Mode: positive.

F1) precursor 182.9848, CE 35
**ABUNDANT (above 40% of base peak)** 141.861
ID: Reads as inorganic or metal-containing ion. Confidence 0.65. RT 10.0 min.

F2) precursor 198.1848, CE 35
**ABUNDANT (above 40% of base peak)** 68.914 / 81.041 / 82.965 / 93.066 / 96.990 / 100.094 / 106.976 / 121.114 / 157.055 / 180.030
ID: Tentative composition C12H24NO+. Some main peaks are unassigned, so the spectrum may be mixed. The spectrum may be mixed. RT 10.3 min.

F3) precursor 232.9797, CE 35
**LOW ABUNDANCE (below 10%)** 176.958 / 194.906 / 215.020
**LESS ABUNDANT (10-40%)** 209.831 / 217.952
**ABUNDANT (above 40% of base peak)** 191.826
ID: Reads as inorganic or metal-containing ion. Confidence 0.80. RT 10.4 min.

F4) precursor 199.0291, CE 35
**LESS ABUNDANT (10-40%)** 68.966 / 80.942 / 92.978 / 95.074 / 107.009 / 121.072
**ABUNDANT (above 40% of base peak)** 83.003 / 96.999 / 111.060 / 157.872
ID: Unassigned. RT 11.9 min.

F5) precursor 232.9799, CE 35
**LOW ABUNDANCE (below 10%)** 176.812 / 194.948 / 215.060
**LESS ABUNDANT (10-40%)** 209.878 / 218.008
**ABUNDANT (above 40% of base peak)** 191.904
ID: Reads as inorganic or metal-containing ion. A better scan would help confirm this. Confidence 0.78. The spectrum may be mixed. RT 9.4 min.

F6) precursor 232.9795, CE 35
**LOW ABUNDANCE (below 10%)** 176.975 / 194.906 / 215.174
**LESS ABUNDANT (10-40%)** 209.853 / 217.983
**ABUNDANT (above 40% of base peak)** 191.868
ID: Reads as inorganic or metal-containing ion. Confidence 0.80. The spectrum may be mixed. RT 10.8 min.

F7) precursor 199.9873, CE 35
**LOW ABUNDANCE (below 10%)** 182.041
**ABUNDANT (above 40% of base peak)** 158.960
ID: Reads as inorganic or metal-containing ion. Confidence 0.65. The spectrum may be mixed. RT 11.5 min.

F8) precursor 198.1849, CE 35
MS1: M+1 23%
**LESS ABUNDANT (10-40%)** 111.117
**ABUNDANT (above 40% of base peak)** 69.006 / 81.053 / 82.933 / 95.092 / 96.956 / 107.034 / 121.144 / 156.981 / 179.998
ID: Small ions: 111.117 C8H15+. RT 9.9 min.

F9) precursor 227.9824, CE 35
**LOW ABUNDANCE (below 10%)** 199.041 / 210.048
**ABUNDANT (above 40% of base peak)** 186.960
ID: Reads as inorganic or metal-containing ion. Confidence 0.65. RT 11.6 min.

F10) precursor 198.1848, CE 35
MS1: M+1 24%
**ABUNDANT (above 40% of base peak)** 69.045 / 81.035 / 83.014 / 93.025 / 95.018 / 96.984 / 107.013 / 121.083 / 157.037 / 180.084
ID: Unassigned. RT 9.9 min.

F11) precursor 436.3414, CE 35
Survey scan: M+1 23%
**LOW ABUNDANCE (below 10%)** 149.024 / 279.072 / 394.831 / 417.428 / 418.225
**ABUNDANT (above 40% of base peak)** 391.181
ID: Tentative composition C26H46NO4+. Some main peaks are unassigned, so the spectrum may be mixed. RT 11.4 min.

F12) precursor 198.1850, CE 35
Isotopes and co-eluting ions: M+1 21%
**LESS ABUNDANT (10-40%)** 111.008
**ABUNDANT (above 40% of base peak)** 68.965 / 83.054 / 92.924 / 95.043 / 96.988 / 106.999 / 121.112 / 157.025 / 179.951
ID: Tentative composition C12H24NO+. Some main peaks are unassigned, so the spectrum may be mixed. RT 12.0 min.

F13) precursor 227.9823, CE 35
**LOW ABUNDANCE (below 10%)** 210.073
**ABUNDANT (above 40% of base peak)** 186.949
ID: Reads as inorganic or metal-containing ion. A better scan would help confirm this. Confidence 0.78. The spectrum may be mixed. RT 9.4 min.

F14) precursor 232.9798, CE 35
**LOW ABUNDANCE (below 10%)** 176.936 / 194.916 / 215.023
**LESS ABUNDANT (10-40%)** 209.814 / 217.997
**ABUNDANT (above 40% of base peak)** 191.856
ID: Reads as inorganic or metal-containing ion. Confidence 0.80. The spectrum may be mixed. RT 11.7 min.

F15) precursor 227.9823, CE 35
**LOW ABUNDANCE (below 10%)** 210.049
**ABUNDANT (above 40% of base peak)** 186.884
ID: Reads as inorganic or metal-containing ion. Confidence 0.65. RT 9.8 min.

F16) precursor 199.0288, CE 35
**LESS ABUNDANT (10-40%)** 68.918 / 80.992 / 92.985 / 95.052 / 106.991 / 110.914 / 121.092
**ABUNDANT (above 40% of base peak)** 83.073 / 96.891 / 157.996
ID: Unassigned. The spectrum may be mixed. RT 10.0 min.

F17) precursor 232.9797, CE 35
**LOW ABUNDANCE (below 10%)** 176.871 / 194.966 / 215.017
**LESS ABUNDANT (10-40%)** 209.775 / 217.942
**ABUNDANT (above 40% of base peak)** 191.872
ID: Reads as inorganic or metal-containing ion. Confidence 0.80. The spectrum may be mixed. RT 9.8 min.

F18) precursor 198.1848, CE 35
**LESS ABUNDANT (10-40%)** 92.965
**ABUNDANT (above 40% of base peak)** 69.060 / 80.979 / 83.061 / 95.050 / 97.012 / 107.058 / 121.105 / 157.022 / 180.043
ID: Tentative composition C12H24NO+. Some main peaks are unassigned, so the spectrum may be mixed. RT 11.2 min.

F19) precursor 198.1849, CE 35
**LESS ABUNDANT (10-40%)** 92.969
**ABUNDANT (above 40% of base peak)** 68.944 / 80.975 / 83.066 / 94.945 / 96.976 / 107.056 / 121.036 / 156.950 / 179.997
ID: Unknown. RT 11.1 min.

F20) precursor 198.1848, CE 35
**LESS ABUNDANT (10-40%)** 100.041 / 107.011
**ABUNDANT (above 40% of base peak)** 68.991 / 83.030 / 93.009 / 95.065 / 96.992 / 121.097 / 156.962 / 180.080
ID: No confident match or formula. RT 9.4 min.

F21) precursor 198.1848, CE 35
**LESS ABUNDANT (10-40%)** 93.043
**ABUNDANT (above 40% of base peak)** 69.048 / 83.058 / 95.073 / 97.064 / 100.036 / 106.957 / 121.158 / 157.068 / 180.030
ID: Tentative composition C12H24NO+. Some main peaks are unassigned, so the spectrum may be mixed. The spectrum may be mixed. RT 9.4 min.

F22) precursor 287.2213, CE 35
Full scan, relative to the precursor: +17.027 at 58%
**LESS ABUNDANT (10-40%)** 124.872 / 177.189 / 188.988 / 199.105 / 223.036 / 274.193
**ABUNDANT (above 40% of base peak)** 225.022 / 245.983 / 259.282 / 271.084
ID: Not annotated. RT 9.6 min.

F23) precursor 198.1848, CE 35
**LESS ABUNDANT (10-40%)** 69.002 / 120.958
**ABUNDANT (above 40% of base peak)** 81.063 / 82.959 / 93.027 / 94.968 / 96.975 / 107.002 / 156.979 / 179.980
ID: Tentative composition C12H24NO+. Some main peaks are unassigned, so the spectrum may be mixed. The spectrum may be mixed. RT 10.7 min.

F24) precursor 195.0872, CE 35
**LOW ABUNDANCE (below 10%)** 107.026 / 110.000 / 150.991 / 153.963
**LESS ABUNDANT (10-40%)** 89.032 / 133.051 [C6H5N4+ (C2H6O2 lost)] / 177.008
**ABUNDANT (above 40% of base peak)** 138.055 [C7H8NO2+ (CH3N3 lost)]
ID: Tentative composition C8H11N4O2+. Confidence 0.53. The spectrum may be mixed. RT 11.8 min.

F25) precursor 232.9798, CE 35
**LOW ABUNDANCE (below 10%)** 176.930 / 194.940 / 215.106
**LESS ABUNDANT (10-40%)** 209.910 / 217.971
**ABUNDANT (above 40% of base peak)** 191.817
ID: Reads as inorganic or metal-containing ion. Confidence 0.65. RT 11.7 min.

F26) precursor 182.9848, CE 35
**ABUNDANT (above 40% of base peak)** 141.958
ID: Reads as inorganic or metal-containing ion. Confidence 0.65. RT 9.6 min.

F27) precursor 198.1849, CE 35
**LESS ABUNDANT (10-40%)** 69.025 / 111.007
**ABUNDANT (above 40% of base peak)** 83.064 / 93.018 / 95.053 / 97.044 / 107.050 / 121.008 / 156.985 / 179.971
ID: Tentative composition C12H24NO+. Some main peaks are unassigned, so the spectrum may be mixed. RT 10.3 min.

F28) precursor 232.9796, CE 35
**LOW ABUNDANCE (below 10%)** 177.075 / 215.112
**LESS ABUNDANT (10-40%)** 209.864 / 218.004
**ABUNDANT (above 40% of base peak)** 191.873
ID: Reads as inorganic or metal-containing ion. A better scan would help confirm this. Confidence 0.78. RT 10.8 min.

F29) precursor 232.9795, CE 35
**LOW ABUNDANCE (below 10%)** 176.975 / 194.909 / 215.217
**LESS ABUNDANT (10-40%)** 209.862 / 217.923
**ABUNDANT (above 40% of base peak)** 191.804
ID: Reads as inorganic or metal-containing ion. A better scan would help confirm this. Confidence 0.78. RT 9.7 min.

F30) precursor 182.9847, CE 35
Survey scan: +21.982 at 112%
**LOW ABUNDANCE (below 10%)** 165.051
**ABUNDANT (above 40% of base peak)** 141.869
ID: Reads as inorganic or metal-containing ion. Confidence 0.65. RT 11.3 min.

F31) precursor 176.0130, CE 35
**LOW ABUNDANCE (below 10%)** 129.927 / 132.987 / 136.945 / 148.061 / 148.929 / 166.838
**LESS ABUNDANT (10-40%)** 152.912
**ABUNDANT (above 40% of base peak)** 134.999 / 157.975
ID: Reads as inorganic or metal-containing ion. Confidence 0.65. RT 10.3 min.

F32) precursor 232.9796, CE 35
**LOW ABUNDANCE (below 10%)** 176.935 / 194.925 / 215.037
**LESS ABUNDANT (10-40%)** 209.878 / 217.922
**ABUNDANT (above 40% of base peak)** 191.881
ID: Reads as inorganic or metal-containing ion. Confidence 0.80. RT 12.1 min.

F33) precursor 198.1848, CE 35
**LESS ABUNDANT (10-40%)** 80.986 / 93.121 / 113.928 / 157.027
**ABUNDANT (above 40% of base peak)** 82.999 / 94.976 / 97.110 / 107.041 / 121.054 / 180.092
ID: Tentative composition C12H24NO+. Some main peaks are unassigned, so the spectrum may be mixed. RT 11.6 min.

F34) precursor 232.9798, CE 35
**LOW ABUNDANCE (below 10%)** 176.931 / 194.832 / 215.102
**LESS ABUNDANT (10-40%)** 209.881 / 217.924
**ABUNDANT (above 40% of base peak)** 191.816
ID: Reads as inorganic or metal-containing ion. Confidence 0.65. RT 11.2 min.

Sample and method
Mass spectrometer: LTQ-FT (Thermo Fisher Scientific)
Run details: blank or medium control
Dataset: LC-MS analysis of parsley
Repository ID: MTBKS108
